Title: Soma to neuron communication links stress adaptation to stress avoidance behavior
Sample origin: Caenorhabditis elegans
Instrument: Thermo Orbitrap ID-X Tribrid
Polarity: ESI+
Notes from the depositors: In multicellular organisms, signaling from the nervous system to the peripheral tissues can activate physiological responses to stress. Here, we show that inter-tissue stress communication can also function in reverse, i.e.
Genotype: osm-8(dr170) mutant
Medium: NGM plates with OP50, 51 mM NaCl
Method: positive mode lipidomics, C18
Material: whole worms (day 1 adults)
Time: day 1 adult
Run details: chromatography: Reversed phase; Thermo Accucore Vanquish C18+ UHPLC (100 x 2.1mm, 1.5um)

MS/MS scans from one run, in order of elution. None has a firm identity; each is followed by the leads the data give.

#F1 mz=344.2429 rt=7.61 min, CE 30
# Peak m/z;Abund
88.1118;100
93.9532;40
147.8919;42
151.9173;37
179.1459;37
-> Best ion formula, uncertain: C18H34NO5+. Some main peaks are unassigned, so the spectrum may be mixed. The spectrum may be mixed.

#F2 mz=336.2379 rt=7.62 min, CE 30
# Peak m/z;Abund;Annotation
101.0597;100;C5H9O2+
115.0752;72;C6H11O2+
115.1466;45;
157.1555;52;
228.2433;47;
-> Best ion formula, uncertain: C16H34NO6+. (p = 0.72) The spectrum may be mixed.

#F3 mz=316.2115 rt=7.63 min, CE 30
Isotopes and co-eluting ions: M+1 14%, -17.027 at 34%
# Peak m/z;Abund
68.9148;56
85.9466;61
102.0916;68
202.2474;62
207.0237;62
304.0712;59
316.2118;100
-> Best ion formula, uncertain: C16H30NO5+. A better scan would help confirm this. Some main peaks are unassigned, so the spectrum may be mixed.

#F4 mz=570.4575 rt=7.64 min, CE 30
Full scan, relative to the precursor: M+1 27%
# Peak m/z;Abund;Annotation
62.0082;21;
84.0453;26;
89.0595;100;C4H9O2+
123.1173;27;C9H15+
133.0859;75;C6H13O3+
177.1118;35;C8H17O4+
189.8403;24;
478.4574;26;
548.1691;24;
-> C29H64NO9+; most likely C29H60O9 as [M+NH4]+. No structure assigned. Class: Organooxygen compounds. A better scan would help confirm this. (p = 0.86).
Possible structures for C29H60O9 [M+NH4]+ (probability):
CCCCCCCCCCCCCOCCOCCOCCOCCOCCOCCOCCOCCO (0.29)
CC(C)CCCCCCCCCCOCCOCCOCCOCCOCCOCCOCCOCCO (0.04)
CCCCCCCCCCCCOCC(C)OCCOCCOCCOCCOCCOCCOCCO (0.03)
none of these (0.64)

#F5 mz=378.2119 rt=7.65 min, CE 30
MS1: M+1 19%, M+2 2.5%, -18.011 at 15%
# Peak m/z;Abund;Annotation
57.0335;47;C3H5O+
80.0231;33;
97.0650;53;C6H9O+
99.0443;100;C5H7O2+
123.0806;48;C8H11O+
-> Best ion formula, uncertain: C17H32NO8+. A better scan would help confirm this. (p = 0.79)

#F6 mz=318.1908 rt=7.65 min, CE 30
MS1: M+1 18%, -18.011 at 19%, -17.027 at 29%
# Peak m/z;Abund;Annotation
58.9402;42;
97.0646;66;C6H9O+
99.0439;100;C5H7O2+
111.0796;55;C7H11O+
123.0801;53;C8H11O+
132.1130;46;
137.0953;52;C9H13O+
275.0108;48;
-> Composition C15H28NO6+; not identified further. A better scan would help confirm this. (p = 0.91)

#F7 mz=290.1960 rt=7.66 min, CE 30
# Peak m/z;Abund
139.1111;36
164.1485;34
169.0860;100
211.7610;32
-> Best ion formula, uncertain: C14H28NO5+. A better scan would help confirm this. Some main peaks are unassigned, so the spectrum may be mixed. The spectrum may be mixed.

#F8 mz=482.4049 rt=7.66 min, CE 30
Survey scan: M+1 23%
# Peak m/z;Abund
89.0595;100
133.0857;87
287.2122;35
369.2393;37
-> C25H56NO7+; most likely C25H52O7 as [M+NH4]+. No structure assigned. Class: Organooxygen compounds. A better scan would help confirm this. (p = 0.92).
Possible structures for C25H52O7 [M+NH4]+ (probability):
CCCCCCCCCCCCCOCCOCCOCCOCCOCCOCCO (0.30)
CCCCCCCCCCCC(C)OCCOCCOCCOCCOCCOCCO (in silico) (0.04)
CC(C)CCCCCCCCCCOCCOCCOCCOCCOCCOCCO (0.03)
none of these (0.63)

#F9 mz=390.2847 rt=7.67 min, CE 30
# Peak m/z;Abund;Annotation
54.9232;6;
57.0699;10;C4H9+
71.0853;15;C5H11+
88.1121;9;C5H14N+
149.0230;100;C8H5O3+
153.0337;6;
167.0333;11;C8H7O4+
-> Best ion formula, uncertain: C20H40NO6+. Another ion of the same compound would help confirm this. (p = 0.73) The spectrum may be mixed.

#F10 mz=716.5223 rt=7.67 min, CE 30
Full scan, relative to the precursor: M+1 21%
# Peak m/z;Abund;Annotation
86.0962;2;
133.0856;3;
184.0519;3;
184.0730;100;C5H15NO4P+
-> C39H75NO8P+; most likely C39H74NO8P as [M+H]+. No structure assigned. Class: Glycerophospholipids. (p = 0.88)

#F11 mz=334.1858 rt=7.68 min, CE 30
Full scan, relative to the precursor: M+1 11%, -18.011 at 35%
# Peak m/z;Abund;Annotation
97.0647;100;C6H9O+
99.0436;46;C5H7O2+
101.0596;75;C5H9O2+
109.0655;33;C7H9O+
113.0593;68;C6H9O2+
130.8697;30;
224.9916;25;
-> C15H28NO7+; most likely C15H24O7 as [M+NH4]+. No structure assigned. (p = 0.76)

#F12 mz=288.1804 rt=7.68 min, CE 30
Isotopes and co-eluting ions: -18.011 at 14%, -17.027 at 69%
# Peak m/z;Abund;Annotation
88.0756;45;C4H10NO+
106.0862;100;C4H12NO2+
227.2019;34;
-> Best ion formula, uncertain: C14H26NO5+. A better scan would help confirm this. (p = 0.89)

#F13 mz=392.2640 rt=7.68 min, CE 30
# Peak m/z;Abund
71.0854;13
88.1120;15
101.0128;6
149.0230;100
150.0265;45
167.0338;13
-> Low-mass fragments fit 88.1120 C5H14N+, 71.0854 C5H11+. The spectrum may be mixed.

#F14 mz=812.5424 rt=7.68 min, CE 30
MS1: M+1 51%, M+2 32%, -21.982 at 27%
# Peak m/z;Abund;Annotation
184.0733;100;C5H15NO4P+
339.2865;6;
623.5017;20;
-> Probably PS 38:4, C44H78NO10P, as [M+H]+. (p = 0.71)

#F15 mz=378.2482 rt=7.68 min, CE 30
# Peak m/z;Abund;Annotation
57.0335;100;C3H5O+
73.0647;51;C4H9O+
97.0644;62;C6H9O+
99.0437;52;C5H7O2+
113.0596;84;C6H9O2+
115.0755;77;C6H11O2+
123.0803;60;C8H11O+
171.1276;52;
316.0187;49;
-> Best ion formula, uncertain: C18H36NO7+. (p = 0.86) The spectrum may be mixed.

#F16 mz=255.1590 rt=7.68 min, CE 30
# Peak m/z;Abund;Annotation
111.0441;100;C6H7O2+
161.9846;76;
189.0270;75;
195.1381;82;C12H19O2+ loss of C2H4O2
-> Best ion formula, uncertain: C14H23O4+. (p = 0.73) The spectrum may be mixed.

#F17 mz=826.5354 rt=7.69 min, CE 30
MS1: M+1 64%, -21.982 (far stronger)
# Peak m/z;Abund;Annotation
146.9813;44;C2H5NaO4P+
184.0730;100;
393.3629;5;
518.5059;5;
606.5063;4;C35H69NNaO5+
621.4847;11;
643.4681;48;
767.4590;16;C43H69NaO8P+ loss of C3H9N
826.5419;12;precursor
-> Composition C46H78NNaO8P+; not identified further. Class: Glycerophospholipids. A better scan would help confirm this. (p = 0.97)

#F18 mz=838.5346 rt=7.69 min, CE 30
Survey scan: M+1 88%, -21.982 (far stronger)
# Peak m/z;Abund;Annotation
142.8297;4;
146.9819;16;
177.0543;4;C10H9O3+
184.0730;100;
185.0761;6;
288.0619;4;
526.3248;6;
656.4768;19;C35H72KNO5P+
667.4747;12;
-> Best ion formula, uncertain: C44H82KNO9P+. Another ion of the same compound would help confirm this. (p = 0.66)

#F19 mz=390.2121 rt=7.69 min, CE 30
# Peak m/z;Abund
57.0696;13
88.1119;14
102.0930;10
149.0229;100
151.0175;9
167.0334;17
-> Low-mass fragments fit 88.1119 C5H14N+, 57.0696 C4H9+. The spectrum may be mixed.

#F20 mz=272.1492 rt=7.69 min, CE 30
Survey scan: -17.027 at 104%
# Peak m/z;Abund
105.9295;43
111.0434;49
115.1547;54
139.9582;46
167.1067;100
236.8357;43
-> Best ion formula, uncertain: C13H22NO5+. A better scan would help confirm this. Some main peaks are unassigned, so the spectrum may be mixed.

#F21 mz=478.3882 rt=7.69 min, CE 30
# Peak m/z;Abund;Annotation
78.8797;14;
88.1119;100;C5H14N+
97.0415;14;
223.7591;17;
249.2849;16;
-> Composition C29H52NO4+; not identified further. Class: Steroids and steroid derivatives. A better scan would help confirm this. (p = 0.90) The spectrum may be mixed.

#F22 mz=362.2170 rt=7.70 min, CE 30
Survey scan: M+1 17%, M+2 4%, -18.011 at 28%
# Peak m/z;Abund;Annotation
97.0646;100;C6H9O+
99.0433;74;C5H7O2+
113.0593;71;C6H9O2+
245.2885;64;
-> Best ion formula, uncertain: C17H32NO7+. (p = 0.88).
Possible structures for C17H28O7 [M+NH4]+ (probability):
[6-oxo-6-(2-prop-2-enoyloxyethoxy)hexyl] 6-hydroxyhexanoate, C=CC(=O)OCCOC(=O)CCCCCOC(=O)CCCCCO (0.18)
none of these (0.82)
